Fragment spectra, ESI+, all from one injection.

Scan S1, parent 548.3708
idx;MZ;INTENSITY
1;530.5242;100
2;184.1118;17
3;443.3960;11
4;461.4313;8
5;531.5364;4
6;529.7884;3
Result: Ion formula probably C28H55NO7P+. Some main peaks are unassigned, so the spectrum may be mixed. Eluted at 22.2 min.

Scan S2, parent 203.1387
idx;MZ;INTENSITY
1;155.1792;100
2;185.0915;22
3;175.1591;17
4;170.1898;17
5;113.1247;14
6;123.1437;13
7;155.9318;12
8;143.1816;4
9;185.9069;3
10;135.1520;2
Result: No formula scored well. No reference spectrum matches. Eluted at 6.2 min.

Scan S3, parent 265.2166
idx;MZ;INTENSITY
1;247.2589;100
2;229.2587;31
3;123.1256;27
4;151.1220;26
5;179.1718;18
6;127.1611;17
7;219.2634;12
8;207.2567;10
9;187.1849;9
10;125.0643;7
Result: The ion is C17H29O2+. A better scan would help confirm this. Some main peaks are unassigned, so the spectrum may be mixed. Eluted at 8.9 min.

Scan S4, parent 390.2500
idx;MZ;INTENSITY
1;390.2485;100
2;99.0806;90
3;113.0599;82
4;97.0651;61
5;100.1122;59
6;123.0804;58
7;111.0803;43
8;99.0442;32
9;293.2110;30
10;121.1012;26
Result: Low-mass fragments fit 121.1012 C9H13+, 100.1122 C6H14N+. Tentative formulas, best first: C19H36NO7+ (score 0.38, explains 100%). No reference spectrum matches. Eluted at 5.7 min.

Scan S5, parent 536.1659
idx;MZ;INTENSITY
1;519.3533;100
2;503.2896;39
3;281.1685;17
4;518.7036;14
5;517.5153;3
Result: Likely siloxane background ion. A better scan would help confirm this. Estimated probability 0.93. Eluted at 12.3 min.

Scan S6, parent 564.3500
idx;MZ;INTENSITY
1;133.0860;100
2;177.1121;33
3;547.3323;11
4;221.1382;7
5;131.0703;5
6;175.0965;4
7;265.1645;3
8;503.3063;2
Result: Tentative formulas, best first: C31H50NO8+ (score 0.25, explains 86%). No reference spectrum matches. Eluted at 3.9 min.

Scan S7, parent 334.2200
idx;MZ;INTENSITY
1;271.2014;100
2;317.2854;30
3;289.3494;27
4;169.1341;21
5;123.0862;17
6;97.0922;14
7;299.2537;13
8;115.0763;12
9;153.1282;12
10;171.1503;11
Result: Low-mass fragments fit 171.1503 C9H19N2O+, 153.1282 C10H17O+, 115.0763 C6H11O2+. No formula scored well. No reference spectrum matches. Eluted at 4.5 min.

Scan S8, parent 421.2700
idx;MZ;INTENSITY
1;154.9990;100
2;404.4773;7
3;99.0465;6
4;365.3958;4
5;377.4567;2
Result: Ion formula probably C21H42O6P+. A better scan would help confirm this. Eluted at 23.0 min.

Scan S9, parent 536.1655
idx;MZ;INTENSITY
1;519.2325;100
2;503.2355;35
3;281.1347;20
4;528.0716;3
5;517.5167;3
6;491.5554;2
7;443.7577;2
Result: Likely siloxane background ion. A better scan would help confirm this. Estimated probability 0.93. Eluted at 17.3 min.

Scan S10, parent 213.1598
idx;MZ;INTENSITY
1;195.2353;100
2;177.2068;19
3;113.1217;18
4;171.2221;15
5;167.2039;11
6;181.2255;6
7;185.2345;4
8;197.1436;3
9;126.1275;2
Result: The ion is C11H21N2O2+. A better scan would help confirm this. Some main peaks are unassigned, so the spectrum may be mixed. Eluted at 17.1 min.

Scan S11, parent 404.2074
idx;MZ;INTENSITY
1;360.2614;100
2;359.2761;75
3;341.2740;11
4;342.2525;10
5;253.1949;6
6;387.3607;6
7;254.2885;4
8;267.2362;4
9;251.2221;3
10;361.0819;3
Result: Ion formula probably C22H30NO6+. A better scan would help confirm this. Some main peaks are unassigned, so the spectrum may be mixed. Eluted at 5.6 min.

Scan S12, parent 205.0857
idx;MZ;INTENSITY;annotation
1;177.1273;100;
2;149.0596;97;C9H9O2+ loss of C3H4O
3;177.0909;90;C11H13O2+ loss of CO
4;149.1323;82;
5;135.1168;80;
6;205.0871;75;C12H13O3+ precursor
7;121.1011;72;C9H13+ loss of C3O3
8;135.0804;72;C9H11O+ loss of C3H2O2
9;107.0855;50;C8H11+ loss of C4H2O3
10;149.0959;46;C10H13O+ loss of C2O2
Result: Ion formula probably C12H13O3+. Estimated probability 0.62. Eluted at 13.5 min.
Ranked candidates for C12H14O4 [M+H-H2O]+: 4-(4-ethoxyphenyl)-4-oxobutanoic acid, CCOc1ccc(C(=O)CCC(=O)O)cc1, p=23%; none of these, p=77%

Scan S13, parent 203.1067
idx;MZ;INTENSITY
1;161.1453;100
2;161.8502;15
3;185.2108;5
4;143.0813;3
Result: The ion is C13H15O2+. A better scan would help confirm this. Some main peaks are unassigned, so the spectrum may be mixed. Eluted at 12.1 min.

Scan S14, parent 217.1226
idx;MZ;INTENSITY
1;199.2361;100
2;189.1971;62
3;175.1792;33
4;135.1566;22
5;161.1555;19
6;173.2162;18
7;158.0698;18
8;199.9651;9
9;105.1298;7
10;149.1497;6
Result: The ion is C14H17O2+. A better scan would help confirm this. Some main peaks are unassigned, so the spectrum may be mixed. Eluted at 9.2 min.

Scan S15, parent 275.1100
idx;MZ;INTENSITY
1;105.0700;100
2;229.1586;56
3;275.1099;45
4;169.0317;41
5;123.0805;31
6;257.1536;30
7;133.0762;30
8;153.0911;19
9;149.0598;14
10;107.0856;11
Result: Low-mass fragments fit 107.0856 C8H11+, 105.0700 C8H9+. No formula scored well. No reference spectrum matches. Eluted at 11.7 min.

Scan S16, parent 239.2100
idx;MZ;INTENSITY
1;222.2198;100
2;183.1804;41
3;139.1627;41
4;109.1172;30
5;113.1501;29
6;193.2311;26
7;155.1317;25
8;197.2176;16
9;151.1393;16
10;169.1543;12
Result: The ion is C14H27N2O+. A better scan would help confirm this. Some main peaks are unassigned, so the spectrum may be mixed. Eluted at 9.1 min.

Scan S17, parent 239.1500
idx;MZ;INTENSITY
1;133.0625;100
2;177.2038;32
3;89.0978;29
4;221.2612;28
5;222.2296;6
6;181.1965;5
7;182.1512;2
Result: Ion formula probably C10H23O6+. A better scan would help confirm this. Some main peaks are unassigned, so the spectrum may be mixed. Eluted at 3.9 min.

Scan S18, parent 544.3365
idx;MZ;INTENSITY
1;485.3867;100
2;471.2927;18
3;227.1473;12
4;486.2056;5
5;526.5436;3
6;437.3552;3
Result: Ion formula probably C26H52NNaO7P+. Some main peaks are unassigned, so the spectrum may be mixed. Eluted at 19.9 min.

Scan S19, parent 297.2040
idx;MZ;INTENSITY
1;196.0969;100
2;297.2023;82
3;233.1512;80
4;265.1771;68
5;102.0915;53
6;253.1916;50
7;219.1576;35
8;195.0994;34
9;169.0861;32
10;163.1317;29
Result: Precursor loses CH4O to 265.1771, C6H6 to 219.1576. No formula scored well. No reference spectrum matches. Eluted at 6.1 min.

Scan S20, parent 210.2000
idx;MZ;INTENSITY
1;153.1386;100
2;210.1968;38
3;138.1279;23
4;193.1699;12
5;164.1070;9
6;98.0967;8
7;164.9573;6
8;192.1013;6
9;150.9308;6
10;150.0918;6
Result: No formula scored well. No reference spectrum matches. Eluted at 1.2 min.

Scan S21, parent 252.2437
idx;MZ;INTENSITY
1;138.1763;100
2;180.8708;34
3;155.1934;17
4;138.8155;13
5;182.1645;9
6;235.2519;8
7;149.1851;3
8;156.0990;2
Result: The ion is C15H30N3+. A better scan would help confirm this. Some main peaks are unassigned, so the spectrum may be mixed. Eluted at 9.0 min.

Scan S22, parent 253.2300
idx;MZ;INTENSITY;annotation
1;253.2284;100;C15H29N2O+ precursor
2;196.1694;33;C12H22NO+ loss of C3H7N
3;236.2009;11;C15H26NO+ loss of NH3
4;138.1277;10;C9H16N+
5;98.0965;6;C6H12N+
6;141.1469;6;
7;178.1591;6;C12H20N+ loss of C3H9NO
8;140.1434;6;C9H18N+
9;235.2185;5;C15H27N2+ loss of H2O
10;139.1118;5;C9H15O+
Result: Likely formula C15H28N2O ([M+H]+, ion C15H29N2O+). Estimated probability 0.74. Eluted at 19.4 min.

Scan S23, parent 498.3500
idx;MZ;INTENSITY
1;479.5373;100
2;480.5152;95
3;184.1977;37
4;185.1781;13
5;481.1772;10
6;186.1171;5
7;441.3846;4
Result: Ion formula probably C24H51NO7P+. The selected precursor is its M+2 isotope peak. Eluted at 19.8 min.

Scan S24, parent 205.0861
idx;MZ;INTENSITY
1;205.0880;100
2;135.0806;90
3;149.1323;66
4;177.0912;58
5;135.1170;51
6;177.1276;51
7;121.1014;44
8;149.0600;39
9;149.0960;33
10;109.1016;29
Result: Ion formula probably C12H13O3+. Eluted at 15.6 min.

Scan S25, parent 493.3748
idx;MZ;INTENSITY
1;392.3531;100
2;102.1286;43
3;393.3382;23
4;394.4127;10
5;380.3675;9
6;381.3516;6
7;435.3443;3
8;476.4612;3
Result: Low-mass fragments fit 102.1286 C6H16N+. Tentative formulas, best first: C27H49N4O4+ (score 0.08, explains 71%). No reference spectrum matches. Eluted at 10.4 min.

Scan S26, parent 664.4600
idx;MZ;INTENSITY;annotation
1;233.1903;100;C16H25O+
2;133.0861;98;C6H13O3+
3;277.2167;87;C18H29O2+
4;121.0650;51;C8H9O+
5;147.0807;36;C10H11O+
6;165.0912;34;C10H13O2+
7;177.1124;15;C8H17O4+
8;149.0963;13;C10H13O+
9;278.2198;10;
10;234.1936;10;
Result: [M+NH4]+ of C34H62O11; a weak lead is Oxtoxynol-10, CC(C)(C)CC(C)(C)c1ccc(OCCOCCOCCOCCOCCOCCOCCOCCOCCOCCO)cc1 or something close to it. Estimated probability 0.51. Eluted at 13.8 min.
Ranked candidates for C34H62O11 [M+NH4]+: Oxtoxynol-10, CC(C)(C)CC(C)(C)c1ccc(OCCOCCOCCOCCOCCOCCOCCOCCOCCOCCO)cc1, p=36%; CCCCCCCCc1ccc(OCCOCCOCCOCCOCCOCCOCCOCCOCCOCCO)cc1, p=8%; CCCCCC(C)(C)c1ccc(OCCOCCOCCOCCOCCOCCOCCOCCOCCOCCO)cc1, p=5%; none of these, p=51%

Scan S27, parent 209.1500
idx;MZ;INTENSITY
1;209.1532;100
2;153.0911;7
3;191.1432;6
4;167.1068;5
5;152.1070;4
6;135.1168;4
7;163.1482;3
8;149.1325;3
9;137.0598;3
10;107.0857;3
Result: No formula scored well. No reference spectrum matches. Eluted at 7.6 min.

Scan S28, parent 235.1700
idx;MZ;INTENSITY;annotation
1;235.1694;100;C15H23O2+ precursor
2;179.1068;5;C11H15O2+ loss of C4H8
3;217.1951;2;
4;178.1227;2;
5;165.0910;1;C10H13O2+ loss of C5H10
6;149.0598;1;C9H9O2+ loss of C6H14
7;178.0944;1;
8;193.0204;1;
9;151.0755;1;C9H11O2+ loss of C6H12
10;217.1585;1;C15H21O+ loss of H2O
Result: Likely formula C15H22O2 ([M+H]+, ion C15H23O2+). Estimated probability 0.77. Eluted at 12.9 min.

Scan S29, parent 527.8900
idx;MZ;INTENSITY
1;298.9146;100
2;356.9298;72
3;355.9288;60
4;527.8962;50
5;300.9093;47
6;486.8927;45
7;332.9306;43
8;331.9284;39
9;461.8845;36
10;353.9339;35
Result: Likely inorganic or metal-containing ion. Estimated probability 0.80. Eluted at 3.6 min.

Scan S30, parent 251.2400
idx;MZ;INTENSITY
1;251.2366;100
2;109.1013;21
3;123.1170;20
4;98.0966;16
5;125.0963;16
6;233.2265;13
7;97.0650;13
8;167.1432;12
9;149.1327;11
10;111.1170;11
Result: No formula scored well. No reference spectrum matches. Eluted at 22.3 min.

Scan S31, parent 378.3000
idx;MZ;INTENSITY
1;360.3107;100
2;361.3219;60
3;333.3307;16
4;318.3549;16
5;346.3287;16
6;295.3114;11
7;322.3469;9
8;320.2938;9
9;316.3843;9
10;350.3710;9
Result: Ion formula probably C23H40NO3+. Some main peaks are unassigned, so the spectrum may be mixed. Eluted at 12.7 min.

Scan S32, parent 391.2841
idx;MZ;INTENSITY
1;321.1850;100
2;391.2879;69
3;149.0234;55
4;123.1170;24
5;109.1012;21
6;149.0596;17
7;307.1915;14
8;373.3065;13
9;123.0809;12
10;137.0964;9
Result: Low-mass fragments fit 123.1170 C9H15+, 109.1012 C8H13+. No formula scored well. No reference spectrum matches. Eluted at 17.1 min.

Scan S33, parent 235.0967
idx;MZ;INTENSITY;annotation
1;119.0493;100;C8H7O+
2;188.1435;87;
3;217.0859;76;C13H13O3+ loss of H2O
4;216.1384;44;
5;121.0649;34;C8H9O+
6;189.0911;26;C12H13O2+ loss of CH2O2
7;161.0598;24;C10H9O2+ loss of C3H6O2
8;217.1230;23;
9;235.0966;23;C13H15O4+ precursor
10;189.1278;12;
Result: Likely formula C13H14O4 ([M+H]+, ion C13H15O4+). Estimated probability 0.76. Eluted at 6.1 min.

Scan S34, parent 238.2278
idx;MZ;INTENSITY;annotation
1;126.1279;100;C8H16N+
2;139.1231;65;C8H15N2+ loss of C6H13N
3;196.0394;38;
4;116.9681;31;
5;195.0362;19;
6;238.2318;18;
7;166.1590;18;C11H20N+ loss of C3H8N2
8;117.9715;15;
9;181.1699;12;C11H21N2+ loss of C3H7N
10;124.1123;7;C8H14N+
Result: Ion formula probably C14H28N3+. Estimated probability 0.51. Eluted at 10.4 min.

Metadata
Species: Homo sapiens
MS platform: LTQ Orbitrap Velos
Preparation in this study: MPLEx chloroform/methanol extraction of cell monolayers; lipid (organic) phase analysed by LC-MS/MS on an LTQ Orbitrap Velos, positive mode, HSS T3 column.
This injection: treatment: icMERS-CoV infection; material: primary human airway epithelial cells; method: lipidomics LC-MS/MS positive mode, HSS T3 column, LTQ Orbitrap Velos; time: 36 h
Study: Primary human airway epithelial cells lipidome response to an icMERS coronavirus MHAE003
